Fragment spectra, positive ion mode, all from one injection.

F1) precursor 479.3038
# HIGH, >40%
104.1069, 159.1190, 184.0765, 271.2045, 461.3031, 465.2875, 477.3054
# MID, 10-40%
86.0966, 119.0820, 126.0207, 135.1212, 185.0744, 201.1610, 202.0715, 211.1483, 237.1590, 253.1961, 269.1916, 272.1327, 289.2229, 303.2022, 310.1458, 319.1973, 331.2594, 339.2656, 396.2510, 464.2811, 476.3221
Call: Fragments with one fitting formula: 104.1069 C5H14NO+, 86.0966 C5H12N+. Elutes at 4.7 min.

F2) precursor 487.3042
# HIGH, >40%
159.1174 [C12H15+], 161.1316 [C12H17+], 173.1318 [C13H17+], 201.1638 [C15H21+], 453.2971, 467.3149, 469.2930 [C29H41O5+ (loss of H2O)], 485.3234
# MID, 10-40%
109.1017 [C8H13+], 121.1010 [C9H13+], 133.0986, 145.1014 [C11H13+], 147.1140, 149.1335, 185.1321 [C14H17+], 189.1640 [C14H21+], 191.1396, 199.1506, 201.1269 [C14H17O+], 213.1629 [C16H21+], 219.1401, 303.1988, 405.2750, 423.2884 [C28H39O3+ (loss of CH2O2 + H2O)], 425.3055 [C28H41O3+ (loss of CH2O3)], 439.3207, 451.2827 [C29H39O4+ (loss of 2 H2O)], 468.3111
Call: Tentative composition C29H43O6+. Estimated probability 0.83. Elutes at 5.2 min.

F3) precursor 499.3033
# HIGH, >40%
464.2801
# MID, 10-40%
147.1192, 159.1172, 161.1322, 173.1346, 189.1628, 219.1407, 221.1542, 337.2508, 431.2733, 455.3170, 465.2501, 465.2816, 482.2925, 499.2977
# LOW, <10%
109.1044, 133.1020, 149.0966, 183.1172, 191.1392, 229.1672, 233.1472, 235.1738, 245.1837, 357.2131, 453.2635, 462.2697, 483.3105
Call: Tentative composition C30H43O6+. This scan alone may not settle the call. Some main peaks are unassigned, so the spectrum may be mixed. Elutes at 5.2 min.

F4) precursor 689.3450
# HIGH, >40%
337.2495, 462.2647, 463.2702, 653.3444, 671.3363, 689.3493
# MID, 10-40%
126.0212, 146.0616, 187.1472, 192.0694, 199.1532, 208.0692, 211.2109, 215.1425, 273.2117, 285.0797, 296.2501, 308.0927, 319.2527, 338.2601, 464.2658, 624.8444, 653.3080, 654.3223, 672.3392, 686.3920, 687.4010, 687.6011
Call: Unknown. Elutes at 5.7 min.

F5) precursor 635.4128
# HIGH, >40%
455.3511 [C30H47O3+]
# MID, 10-40%
119.0849 [C9H11+], 175.1533, 187.1509, 189.1593, 201.1619, 203.1797 [C15H23+], 409.3467 [C29H45O+], 411.3645, 437.3487 [C23H49O7+], 438.3437, 456.3549
# LOW, <10%
159.1164 [C12H15+], 177.1686, 215.1843, 243.2110 [C18H27+], 244.1297, 247.1733, 248.1728, 301.1508, 410.3419, 412.3670, 500.7438, 536.2354, 537.2348, 549.3483, 617.4083, 633.3806
Call: Tentative composition C36H59O9+. Estimated probability 0.57. Elutes at 5.8 min.
Ranked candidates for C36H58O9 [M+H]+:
Hederoside B, CC1(C)CCC2(C(=O)O)CCC3(C)C(=CCC4C5(C)CCC(OC6OC(CO)C(O)C(O)C6O)C(C)(CO)C5CCC43C)C2C1 0.10
none of these 0.90

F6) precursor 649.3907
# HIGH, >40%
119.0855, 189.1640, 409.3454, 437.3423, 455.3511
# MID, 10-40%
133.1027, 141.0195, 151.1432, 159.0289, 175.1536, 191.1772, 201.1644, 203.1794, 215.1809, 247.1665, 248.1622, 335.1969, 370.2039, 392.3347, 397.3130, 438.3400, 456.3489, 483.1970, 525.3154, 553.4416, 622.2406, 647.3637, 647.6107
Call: Tentative composition C36H57O10+. This scan alone may not settle the call. Elutes at 6.0 min.

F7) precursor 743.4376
# HIGH, >40%
127.0405, 145.0492 [C6H9O4+], 423.3616 [C30H47O+], 581.3821 [C36H53O6+], 582.3851
# MID, 10-40%
135.1174 [C10H15+], 145.1008 [C11H13+], 147.1186, 159.0283 [C6H7O5+], 177.1675, 189.1622, 201.1707, 203.1793 [C15H23+], 215.1785 [C16H23+], 229.1941 [C17H25+], 257.2246, 337.2827, 342.3054, 351.1792 [C19H27O6+], 389.2672 [C24H37O4+], 405.3495 [C30H45+], 424.3753, 440.2803, 567.4048 [C36H55O5+], 599.4019, 725.4252 [C42H61O10+ (loss of H2O)], 726.4263, 741.4558
Call: Tentative composition C42H63O11+. Estimated probability 0.83. Elutes at 7.0 min.

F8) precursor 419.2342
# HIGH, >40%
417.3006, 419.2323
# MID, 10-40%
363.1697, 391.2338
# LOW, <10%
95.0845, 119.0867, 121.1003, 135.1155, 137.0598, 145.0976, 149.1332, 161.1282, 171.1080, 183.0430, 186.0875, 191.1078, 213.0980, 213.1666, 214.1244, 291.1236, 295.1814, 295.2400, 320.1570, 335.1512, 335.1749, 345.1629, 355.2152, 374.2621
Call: Fragments with one fitting formula: 161.1282 C7H17N2O2+, 121.1003 C9H13+. Elutes at 8.9 min.

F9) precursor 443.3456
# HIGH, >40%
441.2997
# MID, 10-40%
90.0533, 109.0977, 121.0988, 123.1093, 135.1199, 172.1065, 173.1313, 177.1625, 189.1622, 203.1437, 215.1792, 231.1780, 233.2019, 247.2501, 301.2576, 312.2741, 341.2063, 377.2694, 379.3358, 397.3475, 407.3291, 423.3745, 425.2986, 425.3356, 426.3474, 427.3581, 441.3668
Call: Mass differences fit H2O to 425.3356. Elutes at 9.1 min.

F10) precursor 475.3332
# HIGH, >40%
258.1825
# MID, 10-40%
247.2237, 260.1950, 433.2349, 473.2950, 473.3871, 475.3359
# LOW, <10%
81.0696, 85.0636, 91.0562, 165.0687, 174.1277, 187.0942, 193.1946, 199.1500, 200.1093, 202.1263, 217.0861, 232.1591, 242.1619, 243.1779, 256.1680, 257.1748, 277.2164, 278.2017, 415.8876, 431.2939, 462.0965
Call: Fragments with one fitting formula: 174.1277 C12H16N+, 81.0696 C6H9+. Elutes at 11.4 min.

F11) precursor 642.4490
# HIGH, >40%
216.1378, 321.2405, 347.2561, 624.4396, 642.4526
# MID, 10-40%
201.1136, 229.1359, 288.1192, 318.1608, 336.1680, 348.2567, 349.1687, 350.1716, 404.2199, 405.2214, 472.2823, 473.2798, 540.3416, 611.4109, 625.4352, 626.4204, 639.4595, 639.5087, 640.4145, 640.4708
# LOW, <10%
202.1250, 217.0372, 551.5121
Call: Mass differences fit H2O to 624.4396. Elutes at 12.0 min.

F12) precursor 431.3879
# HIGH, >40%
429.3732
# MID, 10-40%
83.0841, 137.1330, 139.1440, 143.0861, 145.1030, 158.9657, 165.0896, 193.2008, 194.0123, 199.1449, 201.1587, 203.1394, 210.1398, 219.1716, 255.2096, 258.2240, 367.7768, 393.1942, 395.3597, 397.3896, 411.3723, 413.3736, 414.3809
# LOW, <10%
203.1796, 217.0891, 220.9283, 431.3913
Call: Composition C29H51O2+; not identified further. Elutes at 12.0 min.

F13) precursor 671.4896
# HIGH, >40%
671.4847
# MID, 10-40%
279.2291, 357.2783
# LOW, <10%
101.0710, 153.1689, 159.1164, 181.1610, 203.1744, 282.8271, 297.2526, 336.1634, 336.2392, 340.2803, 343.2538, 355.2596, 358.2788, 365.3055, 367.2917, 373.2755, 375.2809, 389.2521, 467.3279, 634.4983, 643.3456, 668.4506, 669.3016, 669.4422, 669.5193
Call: Fragments with one fitting formula: 159.1164 C12H15+, 101.0710 C4H9N2O+. Elutes at 12.2 min.

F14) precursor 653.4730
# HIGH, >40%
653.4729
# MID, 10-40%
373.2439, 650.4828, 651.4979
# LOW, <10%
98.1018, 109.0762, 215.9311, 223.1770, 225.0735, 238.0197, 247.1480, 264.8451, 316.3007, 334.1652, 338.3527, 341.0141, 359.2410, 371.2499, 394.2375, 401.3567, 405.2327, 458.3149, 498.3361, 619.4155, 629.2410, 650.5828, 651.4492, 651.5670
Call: Fragments with one fitting formula: 109.0762 C6H9N2+. Elutes at 12.8 min.

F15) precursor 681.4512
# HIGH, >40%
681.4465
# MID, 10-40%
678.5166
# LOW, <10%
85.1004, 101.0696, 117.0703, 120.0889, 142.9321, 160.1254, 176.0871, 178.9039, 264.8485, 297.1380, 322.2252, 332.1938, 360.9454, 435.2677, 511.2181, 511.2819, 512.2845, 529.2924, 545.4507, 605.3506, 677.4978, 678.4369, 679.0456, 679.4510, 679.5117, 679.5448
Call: Fragments with one fitting formula: 117.0703 C9H9+, 85.1004 C6H13+. Elutes at 13.1 min.

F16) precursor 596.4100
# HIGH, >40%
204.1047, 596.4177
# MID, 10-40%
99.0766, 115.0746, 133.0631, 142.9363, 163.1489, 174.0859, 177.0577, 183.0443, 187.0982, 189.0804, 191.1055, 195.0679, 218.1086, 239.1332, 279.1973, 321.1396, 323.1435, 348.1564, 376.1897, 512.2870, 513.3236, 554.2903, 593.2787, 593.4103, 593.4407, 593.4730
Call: Unassigned. Elutes at 13.2 min.

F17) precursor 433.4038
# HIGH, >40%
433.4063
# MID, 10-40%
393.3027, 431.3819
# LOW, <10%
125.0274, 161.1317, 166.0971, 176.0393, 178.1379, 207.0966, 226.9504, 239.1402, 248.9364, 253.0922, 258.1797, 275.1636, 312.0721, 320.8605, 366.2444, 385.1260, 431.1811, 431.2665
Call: Fragments with one fitting formula: 166.0971 C8H12N3O+, 161.1317 C12H17+. Elutes at 13.5 min.

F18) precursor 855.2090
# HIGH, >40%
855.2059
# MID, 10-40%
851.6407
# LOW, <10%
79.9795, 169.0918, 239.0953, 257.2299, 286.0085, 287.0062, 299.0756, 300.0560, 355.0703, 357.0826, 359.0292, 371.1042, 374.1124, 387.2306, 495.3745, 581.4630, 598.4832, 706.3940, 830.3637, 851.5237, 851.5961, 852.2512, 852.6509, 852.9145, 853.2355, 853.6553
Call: Tentative composition C42H40NaO18+. Elutes at 13.5 min.

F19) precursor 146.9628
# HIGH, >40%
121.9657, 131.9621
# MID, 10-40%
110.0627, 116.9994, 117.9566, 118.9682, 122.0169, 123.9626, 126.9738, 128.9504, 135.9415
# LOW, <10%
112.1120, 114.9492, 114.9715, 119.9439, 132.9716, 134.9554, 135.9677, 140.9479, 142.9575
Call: Likely inorganic or metal-containing ion. Estimated probability 0.65. Elutes at 15.0 min.

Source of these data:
Organism: Mus musculus
MS platform: maXis
Preparation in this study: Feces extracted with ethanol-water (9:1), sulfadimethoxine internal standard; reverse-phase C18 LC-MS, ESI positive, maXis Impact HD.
Time: 2-3 months
Strain: FVB
Treatment: normal chow diet
Method: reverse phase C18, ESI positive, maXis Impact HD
Material: feces
Extract: ethanol-water (9:1)
Antibiotics: none
Data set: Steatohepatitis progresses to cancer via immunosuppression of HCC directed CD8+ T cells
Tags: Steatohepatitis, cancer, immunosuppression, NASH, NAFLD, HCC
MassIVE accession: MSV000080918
